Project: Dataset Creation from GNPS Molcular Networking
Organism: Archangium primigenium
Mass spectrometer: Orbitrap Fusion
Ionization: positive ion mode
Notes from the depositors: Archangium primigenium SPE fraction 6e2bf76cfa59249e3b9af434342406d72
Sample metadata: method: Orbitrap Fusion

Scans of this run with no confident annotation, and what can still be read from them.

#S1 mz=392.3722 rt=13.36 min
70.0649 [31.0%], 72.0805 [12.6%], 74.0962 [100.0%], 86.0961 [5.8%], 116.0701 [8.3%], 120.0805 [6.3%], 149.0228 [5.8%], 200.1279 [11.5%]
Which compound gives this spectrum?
Tentative composition C22H50NO4+. This spectrum alone may not be enough to confirm it.

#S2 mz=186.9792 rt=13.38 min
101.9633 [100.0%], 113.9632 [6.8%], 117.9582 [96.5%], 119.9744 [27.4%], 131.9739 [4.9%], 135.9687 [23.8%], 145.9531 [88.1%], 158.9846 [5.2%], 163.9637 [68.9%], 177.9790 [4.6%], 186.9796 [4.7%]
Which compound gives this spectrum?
Likely inorganic or metal-containing ion.

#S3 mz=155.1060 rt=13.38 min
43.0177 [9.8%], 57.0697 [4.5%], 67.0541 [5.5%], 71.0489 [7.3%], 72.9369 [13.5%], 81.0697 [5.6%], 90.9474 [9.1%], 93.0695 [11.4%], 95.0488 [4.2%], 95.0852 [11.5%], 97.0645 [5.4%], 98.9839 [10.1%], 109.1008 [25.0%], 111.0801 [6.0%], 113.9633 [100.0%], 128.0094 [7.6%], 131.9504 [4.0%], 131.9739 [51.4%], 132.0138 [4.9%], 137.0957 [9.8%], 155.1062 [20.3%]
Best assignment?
C9H15O2+; most likely C9H14O2 as [M+H]+. No structure assigned. Some main peaks are unassigned, so the spectrum may be mixed.

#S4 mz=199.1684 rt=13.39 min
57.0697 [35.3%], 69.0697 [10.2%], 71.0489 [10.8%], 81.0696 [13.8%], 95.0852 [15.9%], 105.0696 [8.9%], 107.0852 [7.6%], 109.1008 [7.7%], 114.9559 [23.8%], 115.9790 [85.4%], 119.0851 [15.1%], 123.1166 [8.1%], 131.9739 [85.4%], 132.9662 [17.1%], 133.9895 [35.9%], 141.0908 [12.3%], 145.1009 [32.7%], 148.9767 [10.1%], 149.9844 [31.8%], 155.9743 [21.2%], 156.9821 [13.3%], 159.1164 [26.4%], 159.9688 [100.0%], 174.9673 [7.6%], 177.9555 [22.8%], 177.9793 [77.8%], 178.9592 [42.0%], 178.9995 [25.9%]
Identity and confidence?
C12H23O2+; most likely C12H22O2 as [M+H]+. No structure assigned. Some main peaks are unassigned, so the spectrum may be mixed.

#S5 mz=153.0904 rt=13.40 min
43.0177 [35.1%] "C2H3O+ loss of C7H10O", 43.0541 [8.4%] "C3H7+ loss of C6H6O2", 45.0334 [11.7%] "C2H5O+ loss of C7H8O", 57.0697 [9.2%] "C4H9+ loss of C5H4O2", 59.0490 [21.8%] "C3H7O+ loss of C6H6O", 69.0697 [11.0%] "C5H9+ loss of C4H4O2", 71.0490 [13.4%] "C4H7O+ loss of C5H6O", 71.9516 [10.2%], 81.0697 [13.6%] "C6H9+ loss of C3H4O2", 83.0489 [10.9%] "C5H7O+ loss of C4H6O", 93.0695 [32.1%] "C7H9+ loss of C2H4O2", 95.0488 [36.7%] "C6H7O+ loss of C3H6O", 95.0852 [16.6%] "C7H11+ loss of C2H2O2", 97.0644 [14.5%] "C6H9O+ loss of C3H4O", 107.0851 [30.7%] "C8H11+ loss of CH2O2", 109.0644 [23.6%] "C7H9O+ loss of C2H4O", 109.1008 [19.6%] "C8H13+ loss of CO2", 110.0674 [10.4%], 111.0436 [10.0%] "C6H7O2+ loss of C3H6", 111.0800 [24.7%] "C7H11O+ loss of C2H2O", 111.9680 [21.2%], 125.0593 [11.7%] "C7H9O2+ loss of C2H4", 125.0958 [8.4%] "C8H13O+ loss of CO", 126.0137 [41.1%], 129.9784 [9.4%], 135.0801 [15.9%] "C9H11O+ loss of H2O", 135.1164 [18.9%], 153.0906 [100.0%] "C9H13O2+ precursor"
Which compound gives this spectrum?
C9H13O2+; most likely C9H12O2 as [M+H]+. No structure assigned.

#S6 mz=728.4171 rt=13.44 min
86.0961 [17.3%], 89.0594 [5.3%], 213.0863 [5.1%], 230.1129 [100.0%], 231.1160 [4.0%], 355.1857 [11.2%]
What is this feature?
Low-mass fragments fit 89.0594 C4H9O2+, 86.0961 C5H12N+. No confident formula. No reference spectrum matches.

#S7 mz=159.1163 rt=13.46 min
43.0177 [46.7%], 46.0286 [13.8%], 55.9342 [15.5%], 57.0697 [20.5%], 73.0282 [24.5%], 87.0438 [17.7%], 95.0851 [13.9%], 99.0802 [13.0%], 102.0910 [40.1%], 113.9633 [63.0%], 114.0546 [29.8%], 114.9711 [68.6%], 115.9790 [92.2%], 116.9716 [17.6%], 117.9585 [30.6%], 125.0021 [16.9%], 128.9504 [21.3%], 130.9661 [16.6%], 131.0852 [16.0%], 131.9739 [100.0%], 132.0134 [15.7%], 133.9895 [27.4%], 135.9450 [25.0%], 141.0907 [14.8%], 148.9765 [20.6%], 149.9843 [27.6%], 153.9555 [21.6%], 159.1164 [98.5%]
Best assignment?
Tentative composition C12H15+. This ion alone may not settle the call. Some main peaks are unassigned, so the spectrum may be mixed.

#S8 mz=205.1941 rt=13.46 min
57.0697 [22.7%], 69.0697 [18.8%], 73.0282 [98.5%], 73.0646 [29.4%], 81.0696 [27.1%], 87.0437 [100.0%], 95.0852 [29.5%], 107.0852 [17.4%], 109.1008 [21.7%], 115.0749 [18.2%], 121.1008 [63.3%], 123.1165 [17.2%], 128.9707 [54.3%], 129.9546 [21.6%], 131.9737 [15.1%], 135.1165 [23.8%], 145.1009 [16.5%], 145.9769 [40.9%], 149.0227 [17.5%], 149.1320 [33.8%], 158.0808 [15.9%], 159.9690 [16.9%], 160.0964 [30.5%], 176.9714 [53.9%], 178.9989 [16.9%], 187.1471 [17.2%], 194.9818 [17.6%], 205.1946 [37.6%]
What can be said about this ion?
Composition C15H25+; not identified further. Some main peaks are unassigned, so the spectrum may be mixed.

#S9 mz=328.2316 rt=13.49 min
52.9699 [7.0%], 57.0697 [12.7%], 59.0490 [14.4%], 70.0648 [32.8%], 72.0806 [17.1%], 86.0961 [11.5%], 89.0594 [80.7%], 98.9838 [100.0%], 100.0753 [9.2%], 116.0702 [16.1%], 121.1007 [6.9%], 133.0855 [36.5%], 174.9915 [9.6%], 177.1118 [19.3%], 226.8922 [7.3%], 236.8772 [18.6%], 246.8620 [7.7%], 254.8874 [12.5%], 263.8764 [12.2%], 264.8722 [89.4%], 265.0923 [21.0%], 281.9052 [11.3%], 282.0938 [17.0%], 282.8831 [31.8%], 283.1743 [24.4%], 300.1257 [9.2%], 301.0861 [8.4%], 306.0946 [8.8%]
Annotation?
Tentative composition C14H34NO7+. This scan alone may not settle the call. Some main peaks are unassigned, so the spectrum may be mixed.

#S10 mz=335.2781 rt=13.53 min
57.0697 [30.4%] "C4H9+", 59.0490 [8.1%] "C3H7O+", 71.0853 [30.8%] "C5H11+", 73.0281 [8.4%] "C3H5O2+", 83.0852 [4.1%] "C6H11+", 85.1009 [24.4%] "C6H13+", 87.0437 [17.7%] "C4H7O2+", 89.0594 [100.0%], 107.0700 [5.0%] "C4H11O3+", 133.0855 [29.3%], 151.0961 [34.2%] "C6H15O4+ loss of C12H24O", 195.1222 [4.0%] "C8H19O5+ loss of C10H20", 288.8386 [5.9%]
Which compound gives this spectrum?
Tentatively 2-[2-[2-(2-decoxyethoxy)ethoxy]ethoxy]ethanol, CCCCCCCCCCOCCOCCOCCOCCO or a related isomer (C18H38O5, [M+H]+). Likely class: Organooxygen compounds.
Structure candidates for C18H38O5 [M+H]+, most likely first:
0.67 2-[2-[2-(2-decoxyethoxy)ethoxy]ethoxy]ethanol, CCCCCCCCCCOCCOCCOCCOCCO
0.33 none of these

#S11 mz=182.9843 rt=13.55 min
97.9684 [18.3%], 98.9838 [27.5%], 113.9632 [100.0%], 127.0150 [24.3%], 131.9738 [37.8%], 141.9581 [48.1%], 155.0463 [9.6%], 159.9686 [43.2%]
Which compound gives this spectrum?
Likely iron adduct ion: FeC5H7N2O2+.

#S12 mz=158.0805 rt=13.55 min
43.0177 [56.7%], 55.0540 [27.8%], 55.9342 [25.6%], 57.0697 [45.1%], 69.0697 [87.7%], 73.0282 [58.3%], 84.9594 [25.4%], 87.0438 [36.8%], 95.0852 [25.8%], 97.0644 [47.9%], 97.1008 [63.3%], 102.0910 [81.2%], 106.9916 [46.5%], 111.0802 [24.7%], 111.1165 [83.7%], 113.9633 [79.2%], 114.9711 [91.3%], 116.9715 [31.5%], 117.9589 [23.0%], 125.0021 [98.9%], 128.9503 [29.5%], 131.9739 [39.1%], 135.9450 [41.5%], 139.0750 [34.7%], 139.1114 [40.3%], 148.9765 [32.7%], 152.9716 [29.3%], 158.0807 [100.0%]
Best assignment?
Tentative composition C7H12NO3+. This spectrum alone may not be enough to confirm it.

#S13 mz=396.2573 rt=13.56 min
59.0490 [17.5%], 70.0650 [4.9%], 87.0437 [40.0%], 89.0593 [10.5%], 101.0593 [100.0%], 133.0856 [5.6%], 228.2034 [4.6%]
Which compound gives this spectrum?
Ranked ion formulas (unconfirmed): C18H38NO8+, score 0.78. Top candidate: [M+NH4]+ of C18H34O8. If C18H38NO8+: fragment formulas: 133.0856 C6H13O3+, 101.0593 C5H9O2+, 89.0593 C4H9O2+, 87.0437 C4H7O2+, 59.0490 C3H7O+. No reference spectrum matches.

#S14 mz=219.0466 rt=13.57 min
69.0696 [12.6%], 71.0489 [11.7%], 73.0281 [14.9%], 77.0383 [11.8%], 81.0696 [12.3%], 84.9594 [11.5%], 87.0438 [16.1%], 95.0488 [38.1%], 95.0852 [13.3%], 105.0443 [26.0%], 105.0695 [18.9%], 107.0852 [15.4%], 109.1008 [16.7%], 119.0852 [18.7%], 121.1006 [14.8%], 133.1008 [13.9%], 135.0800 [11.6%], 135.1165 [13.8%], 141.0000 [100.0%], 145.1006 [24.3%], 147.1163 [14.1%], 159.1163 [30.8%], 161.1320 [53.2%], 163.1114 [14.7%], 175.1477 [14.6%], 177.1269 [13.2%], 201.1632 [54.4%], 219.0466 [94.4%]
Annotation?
[M+H]+ of C12H10O2S: Diphenylsulfone, O=S(=O)(c1ccccc1)c1ccccc1.

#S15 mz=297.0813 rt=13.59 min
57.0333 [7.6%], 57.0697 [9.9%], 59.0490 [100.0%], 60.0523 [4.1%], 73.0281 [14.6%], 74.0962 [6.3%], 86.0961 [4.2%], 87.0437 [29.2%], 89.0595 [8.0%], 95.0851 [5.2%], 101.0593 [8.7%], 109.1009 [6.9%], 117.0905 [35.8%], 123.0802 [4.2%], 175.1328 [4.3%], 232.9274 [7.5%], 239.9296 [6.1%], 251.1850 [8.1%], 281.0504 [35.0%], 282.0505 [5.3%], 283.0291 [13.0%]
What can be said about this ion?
Low-mass fragments fit 101.0593 C5H9O2+, 95.0851 C7H11+, 89.0595 C4H9O2+, 87.0437 C4H7O2+, 74.0962 C4H12N+, 73.0281 C3H5O2+, 59.0490 C3H7O+, 57.0697 C4H9+, 57.0333 C3H5O+. No confident formula. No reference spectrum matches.
